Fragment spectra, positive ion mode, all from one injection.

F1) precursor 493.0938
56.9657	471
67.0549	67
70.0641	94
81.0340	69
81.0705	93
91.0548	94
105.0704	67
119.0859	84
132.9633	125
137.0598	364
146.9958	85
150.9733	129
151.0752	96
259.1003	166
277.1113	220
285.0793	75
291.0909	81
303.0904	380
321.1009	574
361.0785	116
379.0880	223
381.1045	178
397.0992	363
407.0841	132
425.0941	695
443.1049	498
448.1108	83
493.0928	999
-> Fragments with one fitting formula: 119.0859 C9H11+, 105.0704 C8H9+, 91.0548 C7H7+, 81.0705 C6H9+, 81.0340 C5H5O+, 67.0549 C5H7+. Energy setting: 27.5.

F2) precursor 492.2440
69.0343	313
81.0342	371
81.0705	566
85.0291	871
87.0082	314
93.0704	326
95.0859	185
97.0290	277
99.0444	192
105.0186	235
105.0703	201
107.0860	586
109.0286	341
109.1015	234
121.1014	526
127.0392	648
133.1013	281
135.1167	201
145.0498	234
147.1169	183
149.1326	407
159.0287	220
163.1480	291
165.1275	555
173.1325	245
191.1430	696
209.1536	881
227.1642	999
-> Ion C22H38NO11+, likely [M+NH4]+ of C22H34O11; structure open. (p = 0.77). Energy setting: 27.5.
Peak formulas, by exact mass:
227.1642 = C13H23O3+
209.1536 = C13H21O2+
191.1430 = C13H19O+
173.1325 = C13H17+
165.1275 = C11H17O+
163.1480 = C12H19+
159.0287 = C6H7O5+
149.1326 = C11H17+
147.1169 = C11H15+
145.0498 = C6H9O4+
135.1167 = C10H15+
133.1013 = C10H13+
127.0392 = C6H7O3+
121.1014 = C9H13+
109.1015 = C8H13+
109.0286 = C6H5O2+
107.0860 = C8H11+
105.0703 = C8H9+
105.0186 = C3H5O4+
99.0444 = C5H7O2+
97.0290 = C5H5O2+
95.0859 = C7H11+
93.0704 = C7H9+
87.0082 = C3H3O3+
85.0291 = C4H5O2+
81.0705 = C6H9+
81.0342 = C5H5O+
69.0343 = C4H5O+

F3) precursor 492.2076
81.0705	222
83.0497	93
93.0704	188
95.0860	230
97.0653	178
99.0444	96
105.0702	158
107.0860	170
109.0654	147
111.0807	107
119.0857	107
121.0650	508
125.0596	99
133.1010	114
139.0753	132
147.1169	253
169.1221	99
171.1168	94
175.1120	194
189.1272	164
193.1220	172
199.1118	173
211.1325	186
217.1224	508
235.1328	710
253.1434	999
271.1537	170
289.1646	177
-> Ion C21H34NO12+, likely [M+NH4]+ of C21H30O12; structure open. (p = 0.70). Energy setting: 27.5.
Peak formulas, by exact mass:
289.1646 = C14H25O6+
271.1537 = C14H23O5+
253.1434 = C14H21O4+
235.1328 = C14H19O3+
217.1224 = C14H17O2+
211.1325 = C12H19O3+
199.1118 = C14H15O+
193.1220 = C12H17O2+
189.1272 = C13H17O+
175.1120 = C12H15O+
171.1168 = C13H15+
169.1221 = C10H17O2+
147.1169 = C11H15+
139.0753 = C8H11O2+
133.1010 = C10H13+
125.0596 = C7H9O2+
121.0650 = C8H9O+
119.0857 = C9H11+
111.0807 = C7H11O+
109.0654 = C7H9O+
107.0860 = C8H11+
105.0702 = C8H9+
99.0444 = C5H7O2+
97.0653 = C6H9O+
95.0860 = C7H11+
93.0704 = C7H9+
83.0497 = C5H7O+
81.0705 = C6H9+

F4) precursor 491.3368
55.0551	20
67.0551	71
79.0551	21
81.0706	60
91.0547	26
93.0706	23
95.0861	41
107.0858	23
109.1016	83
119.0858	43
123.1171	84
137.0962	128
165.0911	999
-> Ion formula probably C29H47O6+. (p = 0.83). Energy setting: 27.5.
Peak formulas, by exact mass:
165.0911 = C10H13O2+
137.0962 = C9H13O+
123.1171 = C9H15+
119.0858 = C9H11+
109.1016 = C8H13+
95.0861 = C7H11+
81.0706 = C6H9+
67.0551 = C5H7+

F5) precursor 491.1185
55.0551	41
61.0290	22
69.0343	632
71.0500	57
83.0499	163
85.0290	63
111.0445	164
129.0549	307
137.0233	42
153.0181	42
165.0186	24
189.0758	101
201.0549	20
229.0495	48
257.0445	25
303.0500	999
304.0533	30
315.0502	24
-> Tentatively CC(=O)OC1C(C)OC(Oc2c(-c3ccc(O)c(O)c3)oc3cc(O)cc(O)c3c2=O)C(O)C1O or a related isomer (C23H22O12, [M+H]+). Likely class: Flavonoids. (p = 0.52). Energy setting: 27.5.
Ranked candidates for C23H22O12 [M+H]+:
CC(=O)OC1C(C)OC(Oc2c(-c3ccc(O)c(O)c3)oc3cc(O)cc(O)c3c2=O)C(O)C1O 35%
none of these 65%
Peak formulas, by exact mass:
303.0500 = C15H11O7+ (loss of C8H12O5)
229.0495 = C13H9O4+
189.0758 = C8H13O5+
153.0181 = C7H5O4+
137.0233 = C7H5O3+
129.0549 = C6H9O3+
111.0445 = C6H7O2+
85.0290 = C4H5O2+
83.0499 = C5H7O+
71.0500 = C4H7O+
69.0343 = C4H5O+
55.0551 = C4H7+

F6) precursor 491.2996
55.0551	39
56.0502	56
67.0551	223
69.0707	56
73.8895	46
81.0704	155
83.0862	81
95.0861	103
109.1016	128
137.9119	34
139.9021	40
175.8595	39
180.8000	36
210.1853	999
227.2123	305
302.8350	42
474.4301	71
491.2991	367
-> Fragments with one fitting formula: 109.1016 C8H13+, 95.0861 C7H11+, 83.0862 C6H11+, 81.0704 C6H9+. Energy setting: 27.5.

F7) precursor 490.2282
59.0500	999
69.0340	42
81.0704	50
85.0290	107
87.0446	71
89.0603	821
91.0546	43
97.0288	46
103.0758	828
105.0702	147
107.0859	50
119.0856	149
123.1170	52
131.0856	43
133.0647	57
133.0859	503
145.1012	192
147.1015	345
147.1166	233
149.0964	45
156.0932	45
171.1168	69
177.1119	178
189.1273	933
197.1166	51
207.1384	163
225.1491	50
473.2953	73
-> Ion formula probably C22H36NO11+. (p = 0.55). Energy setting: 27.5.
Peak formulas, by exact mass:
225.1491 = C13H21O3+
207.1384 = C13H19O2+
189.1273 = C13H17O+
177.1119 = C8H17O4+
171.1168 = C13H15+
149.0964 = C10H13O+
147.1166 = C11H15+
147.1015 = C7H15O3+
145.1012 = C11H13+
133.0859 = C6H13O3+
133.0647 = C9H9O+
131.0856 = C10H11+
123.1170 = C9H15+
119.0856 = C9H11+
107.0859 = C8H11+
105.0702 = C8H9+
103.0758 = C5H11O2+
97.0288 = C5H5O2+
91.0546 = C7H7+
89.0603 = C4H9O2+
87.0446 = C4H7O2+
85.0290 = C4H5O2+
81.0704 = C6H9+
69.0340 = C4H5O+
59.0500 = C3H7O+

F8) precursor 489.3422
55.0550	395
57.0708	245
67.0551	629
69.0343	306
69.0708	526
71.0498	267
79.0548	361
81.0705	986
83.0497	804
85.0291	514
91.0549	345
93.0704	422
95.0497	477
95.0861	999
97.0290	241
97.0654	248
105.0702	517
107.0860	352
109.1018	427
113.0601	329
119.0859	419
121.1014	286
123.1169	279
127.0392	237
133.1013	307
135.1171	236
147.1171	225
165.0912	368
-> Ion formula probably C26H49O8+. (p = 0.77). Energy setting: 27.5.
Peak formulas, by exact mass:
165.0912 = C10H13O2+
147.1171 = C11H15+
135.1171 = C10H15+
133.1013 = C10H13+
127.0392 = C6H7O3+
123.1169 = C9H15+
121.1014 = C9H13+
119.0859 = C9H11+
113.0601 = C6H9O2+
109.1018 = C8H13+
107.0860 = C8H11+
105.0702 = C8H9+
97.0654 = C6H9O+
97.0290 = C5H5O2+
95.0861 = C7H11+
95.0497 = C6H7O+
93.0704 = C7H9+
91.0549 = C7H7+
85.0291 = C4H5O2+
83.0497 = C5H7O+
81.0705 = C6H9+
79.0548 = C6H7+
71.0498 = C4H7O+
69.0708 = C5H9+
69.0343 = C4H5O+
67.0551 = C5H7+
57.0708 = C4H9+
55.0550 = C4H7+

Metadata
Species named by the depositors: Taraxacum mongolicum
MS platform: Q Exactive
Project: Reference metabolome of Taraxacum mongolicum, several tissues, redundant spectra removed
